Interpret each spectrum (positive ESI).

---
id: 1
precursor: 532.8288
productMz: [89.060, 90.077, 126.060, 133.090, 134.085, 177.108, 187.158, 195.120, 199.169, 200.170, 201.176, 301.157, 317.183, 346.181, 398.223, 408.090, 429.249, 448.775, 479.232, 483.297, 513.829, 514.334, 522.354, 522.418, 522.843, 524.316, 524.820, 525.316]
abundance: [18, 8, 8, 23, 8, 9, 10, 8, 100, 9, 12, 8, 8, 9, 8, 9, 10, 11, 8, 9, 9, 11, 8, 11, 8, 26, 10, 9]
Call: Small ions: 89.060 C4H9O2+. RT = 321 s

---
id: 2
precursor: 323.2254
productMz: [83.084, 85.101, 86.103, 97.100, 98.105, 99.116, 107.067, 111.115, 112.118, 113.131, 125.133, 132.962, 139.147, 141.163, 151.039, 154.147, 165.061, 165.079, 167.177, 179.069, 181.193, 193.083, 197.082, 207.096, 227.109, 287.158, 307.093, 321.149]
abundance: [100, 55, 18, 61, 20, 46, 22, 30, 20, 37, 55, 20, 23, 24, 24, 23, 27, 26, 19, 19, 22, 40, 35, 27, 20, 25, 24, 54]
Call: Small ions: 141.163 C10H21+, 139.147 C10H19+, 125.133 C9H17+, 113.131 C8H17+, 99.116 C7H15+, 97.100 C7H13+, 85.101 C6H13+, 83.084 C6H11+. RT = 342 s

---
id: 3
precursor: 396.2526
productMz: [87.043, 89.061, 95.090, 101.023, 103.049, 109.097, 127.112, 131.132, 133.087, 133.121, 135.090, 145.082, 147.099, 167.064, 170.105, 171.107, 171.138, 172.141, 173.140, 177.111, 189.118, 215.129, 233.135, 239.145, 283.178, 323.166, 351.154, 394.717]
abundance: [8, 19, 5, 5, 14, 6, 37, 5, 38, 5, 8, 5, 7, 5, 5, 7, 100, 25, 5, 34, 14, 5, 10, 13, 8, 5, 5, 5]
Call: Small ions: 103.049 C3H7N2O2+, 89.061 C4H9O2+, 87.043 C4H7O2+. RT = 299 s

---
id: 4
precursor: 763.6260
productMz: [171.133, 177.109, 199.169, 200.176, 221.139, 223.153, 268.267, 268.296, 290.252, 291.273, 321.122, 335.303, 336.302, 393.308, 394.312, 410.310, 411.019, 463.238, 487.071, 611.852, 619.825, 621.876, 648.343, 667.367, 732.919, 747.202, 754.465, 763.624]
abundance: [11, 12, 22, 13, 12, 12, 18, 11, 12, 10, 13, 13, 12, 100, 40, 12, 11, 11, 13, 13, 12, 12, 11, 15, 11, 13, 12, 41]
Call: [2M+Na]+ of C21H42N2O3; a weak lead is Myristamidopropyl betaine, CCCCCCCCCCCCCC(=O)NCCC[N+](C)(C)CC(=O)[O-] or something close to it. Another ion of the same compound would help confirm this. Estimated probability 0.51. RT = 325 s.
Assigned peaks: 199.169 C12H23O2+; 200.176 C10H22N3O+; 291.273 C14H35N4O2+; 336.302 C20H38N3O+; 763.624 C42H84N4NaO6+ (precursor)

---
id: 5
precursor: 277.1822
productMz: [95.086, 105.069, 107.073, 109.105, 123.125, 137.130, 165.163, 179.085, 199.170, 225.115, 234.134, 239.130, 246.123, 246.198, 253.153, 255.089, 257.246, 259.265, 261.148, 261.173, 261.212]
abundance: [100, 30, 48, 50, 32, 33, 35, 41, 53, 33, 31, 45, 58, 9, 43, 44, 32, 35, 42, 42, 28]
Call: Small ions: 95.086 C7H11+. Tentative formulas, best first: C17H25O3+ (score 0.16, explains 38%). RT = 347 s

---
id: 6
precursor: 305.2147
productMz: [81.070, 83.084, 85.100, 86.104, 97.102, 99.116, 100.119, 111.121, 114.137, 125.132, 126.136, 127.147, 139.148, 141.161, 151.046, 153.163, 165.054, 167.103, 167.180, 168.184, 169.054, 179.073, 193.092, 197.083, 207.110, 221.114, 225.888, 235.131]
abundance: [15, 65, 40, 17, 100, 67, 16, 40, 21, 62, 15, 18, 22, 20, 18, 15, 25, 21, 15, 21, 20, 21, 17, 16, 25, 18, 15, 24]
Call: Tentative formulas, best first: C16H33O3S+ (score 0.62, explains 53%). If right, neutral C16H32O3S, [M+H]+. Under C16H33O3S+: main product ions: 179.073 C7H15O3S+, 167.180 C12H23+, 153.163 C11H21+, 139.148 C10H19+, 127.147 C9H19+, 125.132 C9H17+, 99.116 C7H15+, 97.102 C7H13+, 85.100 C6H13+, 83.084 C6H11+, 81.070 C6H9+. RT = 342 s

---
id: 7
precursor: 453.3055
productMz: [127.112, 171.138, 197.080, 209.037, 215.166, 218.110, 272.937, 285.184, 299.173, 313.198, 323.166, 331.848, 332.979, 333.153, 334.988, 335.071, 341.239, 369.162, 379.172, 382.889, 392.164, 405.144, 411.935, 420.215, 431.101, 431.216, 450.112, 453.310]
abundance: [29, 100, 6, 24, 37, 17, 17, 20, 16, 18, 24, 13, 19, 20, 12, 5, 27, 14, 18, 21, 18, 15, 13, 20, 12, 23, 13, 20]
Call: Ion formula C22H45O9+; adduct and structure open. This scan alone may not settle the call. Much of the strong signal is not assigned to this ion. RT = 309 s

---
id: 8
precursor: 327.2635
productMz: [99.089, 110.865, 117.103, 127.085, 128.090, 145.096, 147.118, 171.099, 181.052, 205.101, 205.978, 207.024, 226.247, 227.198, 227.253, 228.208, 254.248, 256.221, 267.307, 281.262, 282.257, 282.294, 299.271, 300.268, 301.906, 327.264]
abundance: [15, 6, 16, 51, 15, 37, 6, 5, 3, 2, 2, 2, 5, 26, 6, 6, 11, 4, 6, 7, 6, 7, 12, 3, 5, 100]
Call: Small ions: 145.096 C6H13N2O2+, 117.103 C5H13N2O+. Tentative formulas, best first: C18H35N2O3+ (score 0.47, explains 55%). RT = 323 s

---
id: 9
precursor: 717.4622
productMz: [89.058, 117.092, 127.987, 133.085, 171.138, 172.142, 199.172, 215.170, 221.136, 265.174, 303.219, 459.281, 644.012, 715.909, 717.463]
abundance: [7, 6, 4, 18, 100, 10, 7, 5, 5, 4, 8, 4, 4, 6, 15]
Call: Best ion formula, uncertain: C34H69O15+. This spectrum alone may not be enough to confirm it. Estimated probability 0.66. RT = 313 s.
Structure candidates for C34H68O15 [M+H]+, most likely first: CCCCCCCC(=O)OCCOCCOCCOCCOCCOCCOCCOCCOCCOCCOCCOCCOCCO: 0.26; CCCCC(CC)C(=O)OCCOCCOCCOCCOCCOCCOCCOCCOCCOCCOCCOCCOCCO: 0.15; other: 0.59
Assigned peaks: 133.085 C6H13O3+; 171.138 C10H19O2+; 221.136 C10H21O5+; 303.219 C16H31O5+; 459.281 C20H43O11+; 717.463 C34H69O15+ (precursor)

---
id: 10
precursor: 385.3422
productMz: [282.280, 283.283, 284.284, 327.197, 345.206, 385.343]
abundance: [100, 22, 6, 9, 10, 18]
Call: Best ion formula, uncertain: C22H45N2O3+. Likely class: Carboxylic acids and derivatives. Estimated probability 0.57. RT = 342 s.
Assigned peaks: 282.280 C18H36NO+; 385.343 C22H45N2O3+ (precursor)

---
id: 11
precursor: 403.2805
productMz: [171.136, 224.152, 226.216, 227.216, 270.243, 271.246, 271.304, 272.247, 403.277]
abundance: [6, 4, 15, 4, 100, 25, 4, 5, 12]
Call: Best ion formula, uncertain: C20H39N2O6+. Estimated probability 0.52. RT = 315 s.
Structure candidates for C20H38N2O6 [M+H]+, most likely first: CCCCCCCCCCCC(=O)N(CCO)CCN(CC(=O)O)CC(=O)O: 0.25; other: 0.75
Assigned peaks: 226.216 C14H28NO+; 270.243 C16H32NO2+; 403.277 C20H39N2O6+ (precursor)

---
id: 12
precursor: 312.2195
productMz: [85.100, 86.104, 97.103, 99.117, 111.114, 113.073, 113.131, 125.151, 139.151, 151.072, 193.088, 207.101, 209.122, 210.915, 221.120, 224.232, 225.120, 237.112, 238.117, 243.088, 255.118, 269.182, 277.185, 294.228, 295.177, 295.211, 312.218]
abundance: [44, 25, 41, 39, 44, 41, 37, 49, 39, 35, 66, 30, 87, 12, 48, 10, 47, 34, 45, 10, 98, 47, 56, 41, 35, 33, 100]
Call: Small ions: 99.117 C7H15+, 85.100 C6H13+. RT = 303 s

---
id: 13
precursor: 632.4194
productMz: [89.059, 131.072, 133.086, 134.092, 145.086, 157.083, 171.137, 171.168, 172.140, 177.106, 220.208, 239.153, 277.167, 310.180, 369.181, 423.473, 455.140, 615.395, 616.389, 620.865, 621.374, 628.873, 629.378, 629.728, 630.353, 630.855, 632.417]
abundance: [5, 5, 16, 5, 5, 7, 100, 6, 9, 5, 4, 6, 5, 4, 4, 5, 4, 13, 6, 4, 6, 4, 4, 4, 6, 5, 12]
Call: Precursor loses NH3 to 615.395. Small ions: 89.059 C4H9O2+. RT = 298 s

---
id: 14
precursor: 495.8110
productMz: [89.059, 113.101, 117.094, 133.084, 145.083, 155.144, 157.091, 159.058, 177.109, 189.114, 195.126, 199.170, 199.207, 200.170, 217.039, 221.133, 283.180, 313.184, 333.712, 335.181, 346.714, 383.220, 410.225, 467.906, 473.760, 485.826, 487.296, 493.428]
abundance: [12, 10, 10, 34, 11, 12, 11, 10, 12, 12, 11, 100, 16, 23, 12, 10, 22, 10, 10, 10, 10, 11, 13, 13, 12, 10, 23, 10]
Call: Small ions: 155.144 C10H19O+, 89.059 C4H9O2+. RT = 338 s

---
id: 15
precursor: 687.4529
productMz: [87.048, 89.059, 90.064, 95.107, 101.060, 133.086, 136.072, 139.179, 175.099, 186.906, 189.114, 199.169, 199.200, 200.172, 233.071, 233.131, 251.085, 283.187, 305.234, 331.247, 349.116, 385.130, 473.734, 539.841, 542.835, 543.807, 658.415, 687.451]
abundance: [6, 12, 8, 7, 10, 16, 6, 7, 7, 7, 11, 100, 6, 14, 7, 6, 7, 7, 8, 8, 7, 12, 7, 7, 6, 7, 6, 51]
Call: Small ions: 89.059 C4H9O2+. RT = 334 s

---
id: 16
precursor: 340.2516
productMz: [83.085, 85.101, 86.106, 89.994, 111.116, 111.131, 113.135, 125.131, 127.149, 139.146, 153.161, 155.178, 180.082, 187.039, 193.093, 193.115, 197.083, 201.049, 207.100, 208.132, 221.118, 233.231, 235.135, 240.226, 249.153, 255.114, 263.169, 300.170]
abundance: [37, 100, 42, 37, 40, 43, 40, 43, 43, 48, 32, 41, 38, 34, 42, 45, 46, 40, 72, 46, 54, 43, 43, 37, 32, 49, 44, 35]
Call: Small ions: 155.178 C11H23+, 127.149 C9H19+, 111.116 C8H15+, 85.101 C6H13+, 83.085 C6H11+. RT = 331 s

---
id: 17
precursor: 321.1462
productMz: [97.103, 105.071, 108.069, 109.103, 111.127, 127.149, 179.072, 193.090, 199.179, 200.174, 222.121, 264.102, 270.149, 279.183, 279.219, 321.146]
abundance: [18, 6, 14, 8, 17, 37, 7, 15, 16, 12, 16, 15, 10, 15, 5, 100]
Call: Small ions: 127.149 C9H19+, 105.071 C8H9+. RT = 345 s

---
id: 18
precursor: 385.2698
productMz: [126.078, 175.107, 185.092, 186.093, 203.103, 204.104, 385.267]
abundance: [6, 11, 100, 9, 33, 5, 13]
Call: Tentative formulas, best first: C20H37N2O5+ (score 0.39, explains 65%). RT = 326 s

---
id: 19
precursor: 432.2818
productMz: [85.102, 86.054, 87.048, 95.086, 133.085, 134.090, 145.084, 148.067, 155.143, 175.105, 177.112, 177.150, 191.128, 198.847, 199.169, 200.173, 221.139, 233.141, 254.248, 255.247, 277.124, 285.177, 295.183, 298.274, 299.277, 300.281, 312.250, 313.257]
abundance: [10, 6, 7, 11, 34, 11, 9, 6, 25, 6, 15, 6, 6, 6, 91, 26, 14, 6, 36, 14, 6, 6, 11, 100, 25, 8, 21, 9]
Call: Best ion formula, uncertain: C18H42NO10+. This spectrum alone may not be enough to confirm it. Estimated probability 0.58. RT = 336 s.
Assigned peaks: 85.102 C6H13+; 95.086 C7H11+; 133.085 C6H13O3+; 155.143 C10H19O+; 177.112 C8H17O4+; 177.150 C9H21O3+; 191.128 C9H19O4+; 199.169 C12H23O2+; 221.139 C10H21O5+; 254.248 C16H32NO+

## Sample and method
Study organism: Homo sapiens
Mass spectrometer: maXis
Preparation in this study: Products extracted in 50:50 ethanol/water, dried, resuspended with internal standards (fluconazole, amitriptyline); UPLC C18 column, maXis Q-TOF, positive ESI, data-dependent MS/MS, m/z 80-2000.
Method: UPLC-Q-TOF maXis positive mode
Material: personal beauty product
Data set: Personal Beauty products used during T0 and T7-T9
MassIVE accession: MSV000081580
